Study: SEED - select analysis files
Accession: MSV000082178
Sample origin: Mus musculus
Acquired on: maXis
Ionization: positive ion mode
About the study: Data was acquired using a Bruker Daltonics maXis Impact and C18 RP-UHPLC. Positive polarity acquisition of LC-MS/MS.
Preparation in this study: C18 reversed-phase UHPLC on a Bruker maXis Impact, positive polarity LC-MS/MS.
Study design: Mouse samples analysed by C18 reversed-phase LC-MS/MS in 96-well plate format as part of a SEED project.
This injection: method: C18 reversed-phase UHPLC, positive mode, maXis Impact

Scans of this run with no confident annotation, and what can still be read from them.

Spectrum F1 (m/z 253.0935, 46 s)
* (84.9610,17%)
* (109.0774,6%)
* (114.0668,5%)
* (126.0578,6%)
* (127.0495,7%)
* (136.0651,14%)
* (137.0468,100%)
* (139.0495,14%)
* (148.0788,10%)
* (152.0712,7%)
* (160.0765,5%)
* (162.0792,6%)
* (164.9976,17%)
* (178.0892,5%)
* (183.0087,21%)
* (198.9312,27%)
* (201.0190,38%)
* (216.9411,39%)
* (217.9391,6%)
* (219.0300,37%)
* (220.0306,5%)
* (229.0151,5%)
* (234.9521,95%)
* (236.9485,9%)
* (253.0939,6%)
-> Composition C10H13N4O4+; not identified further. This scan alone may not settle the call. Much of the strong signal is not assigned to this ion.

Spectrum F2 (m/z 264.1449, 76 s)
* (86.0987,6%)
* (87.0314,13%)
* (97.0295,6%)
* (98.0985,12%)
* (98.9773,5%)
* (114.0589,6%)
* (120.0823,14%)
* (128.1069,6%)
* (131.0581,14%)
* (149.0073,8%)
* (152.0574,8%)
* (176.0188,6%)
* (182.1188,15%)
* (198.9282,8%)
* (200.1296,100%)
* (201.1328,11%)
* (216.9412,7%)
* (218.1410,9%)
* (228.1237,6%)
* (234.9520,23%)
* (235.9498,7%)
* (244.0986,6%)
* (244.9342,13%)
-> Likely formula C11H21NO6 ([M+H]+, ion C11H22NO6+).

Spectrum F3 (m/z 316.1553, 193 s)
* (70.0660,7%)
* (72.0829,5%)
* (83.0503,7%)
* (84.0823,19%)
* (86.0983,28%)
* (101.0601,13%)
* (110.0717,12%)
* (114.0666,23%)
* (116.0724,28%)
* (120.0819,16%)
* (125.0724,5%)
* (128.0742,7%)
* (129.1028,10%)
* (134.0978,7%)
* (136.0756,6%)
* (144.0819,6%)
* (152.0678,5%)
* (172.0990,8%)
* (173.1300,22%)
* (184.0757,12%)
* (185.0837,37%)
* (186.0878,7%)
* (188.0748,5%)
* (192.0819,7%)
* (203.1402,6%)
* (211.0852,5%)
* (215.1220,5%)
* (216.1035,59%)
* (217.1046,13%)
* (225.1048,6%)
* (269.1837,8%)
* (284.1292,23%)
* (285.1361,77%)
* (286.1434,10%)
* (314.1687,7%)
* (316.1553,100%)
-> Neutral losses: CH4O to 284.1292. Low-mass fragments fit 120.0819 C8H10N+, 116.0724 C5H10NO2+, 86.0983 C5H12N+, 84.0823 C5H10N+, 70.0660 C4H8N+. Possible markers: 120.0819 (phenylalanine immonium), 84.0823 (lysine or pipecolate immonium).

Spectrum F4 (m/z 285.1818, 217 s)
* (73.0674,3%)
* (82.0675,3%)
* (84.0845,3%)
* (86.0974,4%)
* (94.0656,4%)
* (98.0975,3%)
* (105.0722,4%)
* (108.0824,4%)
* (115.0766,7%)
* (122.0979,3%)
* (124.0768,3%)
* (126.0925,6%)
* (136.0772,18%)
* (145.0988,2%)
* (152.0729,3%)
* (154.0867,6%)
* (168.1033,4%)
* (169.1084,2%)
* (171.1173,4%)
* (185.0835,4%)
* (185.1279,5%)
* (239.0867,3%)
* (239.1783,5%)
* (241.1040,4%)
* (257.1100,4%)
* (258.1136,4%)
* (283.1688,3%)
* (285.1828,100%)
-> Likely formula C14H24N2O4 ([M+H]+, ion C14H25N2O4+).

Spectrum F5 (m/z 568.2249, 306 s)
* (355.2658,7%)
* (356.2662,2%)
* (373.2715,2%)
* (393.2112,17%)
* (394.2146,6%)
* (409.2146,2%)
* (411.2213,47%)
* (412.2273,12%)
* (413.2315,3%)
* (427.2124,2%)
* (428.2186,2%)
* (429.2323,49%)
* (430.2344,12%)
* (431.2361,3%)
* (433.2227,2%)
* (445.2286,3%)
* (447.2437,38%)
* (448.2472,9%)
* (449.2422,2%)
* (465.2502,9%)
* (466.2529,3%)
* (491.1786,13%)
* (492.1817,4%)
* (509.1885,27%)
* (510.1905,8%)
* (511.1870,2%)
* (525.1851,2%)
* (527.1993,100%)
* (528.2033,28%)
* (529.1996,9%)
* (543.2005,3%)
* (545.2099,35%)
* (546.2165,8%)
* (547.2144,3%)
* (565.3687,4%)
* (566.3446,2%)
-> Ranked ion formulas (unconfirmed): C27H38NO10S+ (score 0.11, explains 87%).

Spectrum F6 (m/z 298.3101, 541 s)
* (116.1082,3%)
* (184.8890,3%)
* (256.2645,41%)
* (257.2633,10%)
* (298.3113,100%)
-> Likely formula C19H39NO ([M+H]+, ion C19H40NO+). Class: Fatty Acyls.
Candidates for C19H39NO [M+H]+, with the chance of each: Hexadecanoic acid propylamide, CCCCCCCCCCCCCCCC(=O)NCCC 0.15; Palmitoylisopropylamide, CCCCCCCCCCCCCCCC(=O)NC(C)C 0.09; something else 0.76

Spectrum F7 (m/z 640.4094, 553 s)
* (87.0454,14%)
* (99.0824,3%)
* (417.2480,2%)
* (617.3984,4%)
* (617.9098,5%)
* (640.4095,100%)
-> Low-mass fragments fit 99.0824 C6H11O+, 87.0454 C4H7O2+.

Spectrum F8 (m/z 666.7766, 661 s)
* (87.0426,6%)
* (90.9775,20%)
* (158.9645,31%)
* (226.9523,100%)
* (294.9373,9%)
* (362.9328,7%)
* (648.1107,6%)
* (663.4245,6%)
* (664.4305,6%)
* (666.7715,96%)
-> Reads as inorganic or metal-containing ion.

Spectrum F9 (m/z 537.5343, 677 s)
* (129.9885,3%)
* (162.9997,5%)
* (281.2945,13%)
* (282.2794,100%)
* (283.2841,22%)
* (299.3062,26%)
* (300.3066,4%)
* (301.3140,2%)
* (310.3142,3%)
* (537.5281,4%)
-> Tentatively N-[2-(hexadecanoylamino)ethyl]hexadecanamide, CCCCCCCCCCCCCCCC(=O)NCCNC(=O)CCCCCCCCCCCCCCC or a related isomer (C34H68N2O2, [M+H]+).
Candidates for C34H68N2O2 [M+H]+, with the chance of each: N-[2-(hexadecanoylamino)ethyl]hexadecanamide, CCCCCCCCCCCCCCCC(=O)NCCNC(=O)CCCCCCCCCCCCCCC 0.68; something else 0.32
